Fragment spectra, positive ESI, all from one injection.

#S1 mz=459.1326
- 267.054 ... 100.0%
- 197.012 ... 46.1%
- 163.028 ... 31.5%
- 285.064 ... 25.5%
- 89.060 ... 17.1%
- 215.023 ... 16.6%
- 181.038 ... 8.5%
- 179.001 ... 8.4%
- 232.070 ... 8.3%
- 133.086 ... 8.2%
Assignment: Small ions: 133.086 C6H13O3+, 89.060 C4H9O2+. Commonly read as 89.060 (polyethylene glycol unit), though other structures fit. No formula scored well. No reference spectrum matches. Retention time: 3.1 min.

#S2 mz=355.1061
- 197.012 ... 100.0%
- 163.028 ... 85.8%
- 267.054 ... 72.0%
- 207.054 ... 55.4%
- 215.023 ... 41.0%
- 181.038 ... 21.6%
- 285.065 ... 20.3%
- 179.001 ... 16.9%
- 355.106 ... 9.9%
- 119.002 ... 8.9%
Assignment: Likely metal adduct ion. Estimated probability 0.88. Retention time: 3.1 min.

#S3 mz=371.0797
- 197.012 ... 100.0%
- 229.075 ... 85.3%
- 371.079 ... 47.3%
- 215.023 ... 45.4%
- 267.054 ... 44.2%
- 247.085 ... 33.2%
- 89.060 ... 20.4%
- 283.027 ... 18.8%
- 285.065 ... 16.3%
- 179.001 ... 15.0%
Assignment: Small ions: 89.060 C4H9O2+. Commonly read as 89.060 (polyethylene glycol unit), though other structures fit. No formula scored well. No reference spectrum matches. Retention time: 3.1 min.

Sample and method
Source: Homo sapiens
Instrument: Q Exactive
Preparation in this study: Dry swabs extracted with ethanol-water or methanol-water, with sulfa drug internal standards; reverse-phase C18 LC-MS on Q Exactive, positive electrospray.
Extract: ethanol-water (9:1)
Time: day 21
Method: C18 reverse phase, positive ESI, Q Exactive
Treatment: bacteriophage therapy with antibiotics
Material: feces swab
Clinical group: Staphylococcus aureus device infection
Project: Bacteriophage
